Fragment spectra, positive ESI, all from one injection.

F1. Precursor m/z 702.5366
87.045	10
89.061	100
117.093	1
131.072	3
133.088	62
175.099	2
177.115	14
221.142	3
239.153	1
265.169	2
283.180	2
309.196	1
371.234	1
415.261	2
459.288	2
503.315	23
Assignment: Tentative composition C35H76NO12+. It comes off at 12.5 min.

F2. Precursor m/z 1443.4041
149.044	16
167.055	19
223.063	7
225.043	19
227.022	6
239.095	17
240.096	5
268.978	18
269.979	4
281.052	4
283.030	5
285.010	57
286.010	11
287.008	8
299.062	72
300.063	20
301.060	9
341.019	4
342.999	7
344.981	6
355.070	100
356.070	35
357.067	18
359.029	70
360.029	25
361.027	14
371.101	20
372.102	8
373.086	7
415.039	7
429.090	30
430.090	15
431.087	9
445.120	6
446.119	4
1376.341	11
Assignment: Reads as siloxane background ion. Confidence 0.95. It comes off at 12.7 min.

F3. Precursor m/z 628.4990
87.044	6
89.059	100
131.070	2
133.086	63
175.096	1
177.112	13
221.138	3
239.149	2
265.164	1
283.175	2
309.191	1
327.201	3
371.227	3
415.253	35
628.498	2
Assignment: [M+NH4]+ of C32H66O10; a weak lead is CCCCCCCCCCCCCCOCCOCCOCCOCCOCCOCCOCCOCCOCCO or something close to it. Confidence 0.66. It comes off at 12.3 min.
Candidates for C32H66O10 [M+NH4]+, with the chance of each: CCCCCCCCCCCCCCOCCOCCOCCOCCOCCOCCOCCOCCOCCO 0.66 | other 0.34
Fragment ions: 628.498 = C32H70NO10+ precursor | 415.253 = C18H39O10+ | 177.112 = C8H17O4+ | 133.086 = C6H13O3+ | 89.059 = C4H9O2+ | 87.044 = C4H7O2+

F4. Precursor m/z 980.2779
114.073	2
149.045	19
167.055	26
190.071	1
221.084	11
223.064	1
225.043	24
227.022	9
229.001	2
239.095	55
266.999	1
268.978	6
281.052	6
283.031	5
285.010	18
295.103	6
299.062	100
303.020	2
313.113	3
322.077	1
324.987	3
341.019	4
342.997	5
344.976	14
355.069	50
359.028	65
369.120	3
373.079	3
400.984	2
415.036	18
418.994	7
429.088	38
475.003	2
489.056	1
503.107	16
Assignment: Reads as siloxane background ion. Confidence 0.95. It comes off at 12.7 min.

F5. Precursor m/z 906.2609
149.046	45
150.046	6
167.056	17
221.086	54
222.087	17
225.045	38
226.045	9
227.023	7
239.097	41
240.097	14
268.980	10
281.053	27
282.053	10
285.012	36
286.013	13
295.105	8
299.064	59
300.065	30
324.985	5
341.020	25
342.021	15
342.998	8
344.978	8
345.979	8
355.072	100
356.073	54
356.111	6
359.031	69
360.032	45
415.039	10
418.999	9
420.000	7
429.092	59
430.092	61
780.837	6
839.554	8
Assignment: Low-mass fragments fit 167.056 C6H7N4O2+, 149.046 C6H5N4O+. It comes off at 12.5 min.

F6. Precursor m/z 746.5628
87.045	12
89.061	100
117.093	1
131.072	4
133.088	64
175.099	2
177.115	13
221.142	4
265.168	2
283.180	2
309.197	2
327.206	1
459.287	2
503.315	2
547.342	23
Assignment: Tentative composition C37H80NO13+. It comes off at 12.3 min.

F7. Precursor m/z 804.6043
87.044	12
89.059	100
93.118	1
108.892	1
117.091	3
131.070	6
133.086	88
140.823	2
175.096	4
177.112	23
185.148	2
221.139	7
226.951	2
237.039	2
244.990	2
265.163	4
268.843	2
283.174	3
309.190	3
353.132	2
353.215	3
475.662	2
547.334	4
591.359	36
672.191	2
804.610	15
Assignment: Tentative composition C40H86NO14+. Confidence 0.50. It comes off at 12.7 min.
Candidates for C40H82O14 [M+NH4]+, with the chance of each: CCCCCCCCCCCCCCOCCOCCOCCOCCOCCOCCOCCOCCOCCOCCOCCOCCOCCO 0.42 | other 0.58
Fragment ions: 804.610 = C40H86NO14+ precursor | 591.359 = C26H55O14+ | 221.139 = C10H21O5+ | 177.112 = C8H17O4+ | 175.096 = C8H15O4+ | 133.086 = C6H13O3+ | 131.070 = C6H11O3+ | 89.059 = C4H9O2+ | 87.044 = C4H7O2+

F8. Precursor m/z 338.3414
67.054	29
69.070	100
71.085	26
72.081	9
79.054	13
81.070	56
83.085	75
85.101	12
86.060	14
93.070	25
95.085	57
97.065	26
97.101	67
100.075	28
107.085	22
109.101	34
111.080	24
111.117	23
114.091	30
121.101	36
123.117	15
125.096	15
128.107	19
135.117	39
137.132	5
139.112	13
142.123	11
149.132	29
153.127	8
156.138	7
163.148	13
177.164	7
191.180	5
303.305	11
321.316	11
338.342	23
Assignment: C22H44NO+; most likely C22H43NO as [M+H]+. No structure assigned. Confidence 0.95. It comes off at 12.4 min.
Fragment ions: 338.342 = C22H44NO+ precursor | 177.164 = C13H21+ (C9H23NO lost) | 163.148 = C12H19+ (C10H25NO lost) | 156.138 = C9H18NO+ (C13H26 lost) | 153.127 = C10H17O+ (C12H27N lost) | 149.132 = C11H17+ (C11H27NO lost) | 142.123 = C8H16NO+ (C14H28 lost) | 139.112 = C9H15O+ (C13H29N lost) | 137.132 = C10H17+ | 135.117 = C10H15+ | 128.107 = C7H14NO+ | 125.096 = C8H13O+ | 123.117 = C9H15+ | 121.101 = C9H13+ | 114.091 = C6H12NO+ | 111.117 = C8H15+ | 111.080 = C7H11O+ | 109.101 = C8H13+ | 107.085 = C8H11+ | 100.075 = C5H10NO+ | 97.101 = C7H13+ | 97.065 = C6H9O+ | 95.085 = C7H11+ | 93.070 = C7H9+ | 86.060 = C4H8NO+ | 85.101 = C6H13+ | 83.085 = C6H11+ | 81.070 = C6H9+ | 79.054 = C6H7+ | 72.081 = C4H10N+ | 71.085 = C5H11+ | 69.070 = C5H9+ | 67.054 = C5H7+

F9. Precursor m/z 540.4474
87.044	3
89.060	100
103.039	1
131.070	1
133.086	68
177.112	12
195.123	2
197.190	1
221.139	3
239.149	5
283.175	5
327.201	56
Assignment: [M+NH4]+ of C28H58O8; a weak lead is CCCCCCCCCCCCCCOCCOCCOCCOCCOCCOCCOCCO or something close to it. Confidence 0.61. It comes off at 12.6 min.
Candidates for C28H58O8 [M+NH4]+, with the chance of each: CCCCCCCCCCCCCCOCCOCCOCCOCCOCCOCCOCCO 0.61 | other 0.39
Fragment ions: 327.201 = C14H31O8+ | 283.175 = C12H27O7+ | 239.149 = C10H23O6+

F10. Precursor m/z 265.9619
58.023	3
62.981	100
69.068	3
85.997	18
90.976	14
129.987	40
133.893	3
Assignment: Reads as inorganic or metal-containing ion. Confidence 0.80. It comes off at 12.7 min.

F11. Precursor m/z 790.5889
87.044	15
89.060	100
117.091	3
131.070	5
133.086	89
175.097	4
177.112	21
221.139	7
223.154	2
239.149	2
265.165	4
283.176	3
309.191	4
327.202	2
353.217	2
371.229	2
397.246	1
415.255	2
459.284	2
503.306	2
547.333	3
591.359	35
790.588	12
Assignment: C39H84NO14+; most likely C39H80O14 as [M+NH4]+. No structure assigned. Likely class: Organooxygen compounds. Confidence 0.77. It comes off at 12.5 min.
Candidates for C39H80O14 [M+NH4]+, with the chance of each: CCCCCCCCCCCCCOCCOCCOCCOCCOCCOCCOCCOCCOCCOCCOCCOCCOCCO 0.30 | CCCCCCCCCCCC(C)OCCOCCOCCOCCOCCOCCOCCOCCOCCOCCOCCOCCOCCO (in silico) 0.04 | CC(C)CCCCCCCCCCOCCOCCOCCOCCOCCOCCOCCOCCOCCOCCOCCOCCOCCO 0.04 | other 0.62
Fragment ions: 790.588 = C39H84NO14+ precursor | 591.359 = C26H55O14+ (C13H29N lost) | 265.165 = C12H25O6+ | 221.139 = C10H21O5+ | 177.112 = C8H17O4+ | 175.097 = C8H15O4+ | 133.086 = C6H13O3+ | 131.070 = C6H11O3+ | 89.060 = C4H9O2+ | 87.044 = C4H7O2+

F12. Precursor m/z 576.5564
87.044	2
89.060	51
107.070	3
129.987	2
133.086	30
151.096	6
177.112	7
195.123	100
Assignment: C34H74NO5+; most likely C34H70O5 as [M+NH4]+. No structure assigned. Confidence 0.87. It comes off at 12.7 min.
Candidates for C34H70O5 [M+NH4]+, with the chance of each: CCCCCCCCCCCCCCCCCCCCCCCCCCOCCOCCOCCOCCO (in silico) 0.17 | CCCCCCCCCCCCCOCCOCCOCCOCCOCCCCCCCCCCCCC 0.07 | other 0.76
Fragment ions: 195.123 = C8H19O5+ | 151.096 = C6H15O4+

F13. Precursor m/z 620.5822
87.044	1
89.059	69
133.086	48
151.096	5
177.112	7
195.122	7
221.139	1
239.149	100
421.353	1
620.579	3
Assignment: Low-mass fragments fit 151.096 C6H15O4+, 133.086 C6H13O3+, 89.059 C4H9O2+. Possible markers: 133.086 (polyethylene glycol unit), 89.059 (polyethylene glycol unit). It comes off at 12.4 min.

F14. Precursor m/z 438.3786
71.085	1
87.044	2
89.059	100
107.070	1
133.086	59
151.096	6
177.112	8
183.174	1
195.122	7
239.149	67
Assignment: C23H52NO6+; most likely C23H48O6 as [M+NH4]+. No structure assigned. Likely class: Organooxygen compounds. Confidence 0.89. It comes off at 12.7 min.
Candidates for C23H48O6 [M+NH4]+, with the chance of each: 2-[2-[2-[2-(2-tridecoxyethoxy)ethoxy]ethoxy]ethoxy]ethanol, CCCCCCCCCCCCCOCCOCCOCCOCCOCCO 0.20 | CCCCCCCCCCCC(C)OCCOCCOCCOCCOCCO (in silico) 0.11 | other 0.69
Fragment ions: 239.149 = C10H23O6+ (C13H29N lost) | 195.122 = C8H19O5+ | 151.096 = C6H15O4+

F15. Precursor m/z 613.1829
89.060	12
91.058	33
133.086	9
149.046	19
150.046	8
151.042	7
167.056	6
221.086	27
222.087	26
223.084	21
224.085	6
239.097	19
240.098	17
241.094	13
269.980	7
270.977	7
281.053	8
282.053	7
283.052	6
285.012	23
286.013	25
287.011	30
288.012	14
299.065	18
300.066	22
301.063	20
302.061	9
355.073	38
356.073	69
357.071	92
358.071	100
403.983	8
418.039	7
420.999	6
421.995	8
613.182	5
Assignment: Low-mass fragments fit 167.056 C6H7N4O2+, 149.046 C6H5N4O+, 133.086 C6H13O3+. It comes off at 12.6 min.

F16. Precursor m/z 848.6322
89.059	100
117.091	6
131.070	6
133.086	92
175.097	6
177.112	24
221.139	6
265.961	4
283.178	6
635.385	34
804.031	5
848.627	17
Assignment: Tentative composition C42H90NO15+. Confidence 0.58. It comes off at 12.5 min.
Candidates for C42H86O15 [M+NH4]+, with the chance of each: CCCCCCCCCCCCCCOCCOCCOCCOCCOCCOCCOCCOCCOCCOCCOCCOCCOCCOCCO 0.46 | other 0.54
Fragment ions: 848.627 = C42H90NO15+ precursor | 635.385 = C28H59O15+ | 177.112 = C8H17O4+ | 175.097 = C8H15O4+ | 133.086 = C6H13O3+ | 131.070 = C6H11O3+ | 117.091 = C6H13O2+ | 89.059 = C4H9O2+

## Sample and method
Organism: Amycolatopsis japonicum
Instrument: Orbitrap ID-X
Preparation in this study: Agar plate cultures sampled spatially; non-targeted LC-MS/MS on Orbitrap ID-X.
Setting: agar plate
Study: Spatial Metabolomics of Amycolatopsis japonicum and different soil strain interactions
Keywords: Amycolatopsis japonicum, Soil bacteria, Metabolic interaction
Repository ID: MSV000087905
